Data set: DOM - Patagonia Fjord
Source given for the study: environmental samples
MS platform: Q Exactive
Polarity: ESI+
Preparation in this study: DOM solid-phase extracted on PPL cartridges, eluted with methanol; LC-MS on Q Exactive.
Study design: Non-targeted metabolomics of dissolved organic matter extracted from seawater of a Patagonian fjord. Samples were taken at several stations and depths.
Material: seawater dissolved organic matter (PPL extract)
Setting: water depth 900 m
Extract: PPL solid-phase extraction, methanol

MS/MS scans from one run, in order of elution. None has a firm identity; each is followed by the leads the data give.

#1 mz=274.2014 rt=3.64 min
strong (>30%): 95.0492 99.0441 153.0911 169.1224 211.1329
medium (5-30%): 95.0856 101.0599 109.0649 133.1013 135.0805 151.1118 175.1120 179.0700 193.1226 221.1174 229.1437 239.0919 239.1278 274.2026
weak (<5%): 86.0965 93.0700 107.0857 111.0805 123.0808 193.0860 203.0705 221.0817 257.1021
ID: Tentative composition C14H28NO4+. A better scan would help confirm this. Confidence 0.84.
Peak assignments: 93.0700: C7H9+ | 95.0492: C6H7O+ | 95.0856: C7H11+ | 99.0441: C5H7O2+ | 101.0599: C5H9O2+ | 109.0649: C7H9O+ | 169.1224: C10H17O2+ | 175.1120: C12H15O+ (loss of C2H13NO3) | 193.1226: C12H17O2+ (loss of C2H11NO2) | 211.1329: C12H19O3+ (loss of C2H9NO) | 229.1437: C12H21O4+ (loss of C2H7N) | 274.2026: C14H28NO4+ (precursor)

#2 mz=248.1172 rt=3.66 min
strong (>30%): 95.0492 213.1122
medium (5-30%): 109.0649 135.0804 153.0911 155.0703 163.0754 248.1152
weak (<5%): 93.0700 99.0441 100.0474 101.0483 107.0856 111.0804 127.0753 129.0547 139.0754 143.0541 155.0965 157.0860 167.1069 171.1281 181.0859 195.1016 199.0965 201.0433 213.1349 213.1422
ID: Fragments with one fitting formula: 109.0649 C7H9O+, 95.0492 C6H7O+.

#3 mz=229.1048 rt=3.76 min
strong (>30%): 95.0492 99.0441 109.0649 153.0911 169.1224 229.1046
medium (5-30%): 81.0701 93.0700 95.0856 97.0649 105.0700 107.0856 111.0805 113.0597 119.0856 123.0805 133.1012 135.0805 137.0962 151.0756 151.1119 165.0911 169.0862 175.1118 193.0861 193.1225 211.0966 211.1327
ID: Tentative composition C9H18NaO5+. This ion alone may not settle the call. Confidence 0.85.
Peak assignments: 81.0701: C6H9+ | 93.0700: C7H9+ | 95.0492: C6H7O+ | 95.0856: C7H11+ | 97.0649: C6H9O+ | 99.0441: C5H7O2+ | 105.0700: C8H9+ | 107.0856: C8H11+ | 109.0649: C7H9O+ | 111.0805: C7H11O+ | 113.0597: C6H9O2+ | 119.0856: C9H11+ | 137.0962: C9H13O+ (loss of H5NaO4) | 151.0756: C9H11O2+ (loss of H7NaO3) | 153.0911: C9H13O2+ (loss of H5NaO3) | 169.0862: C9H13O3+ (loss of H5NaO2) | 229.1046: C9H18NaO5+ (precursor)
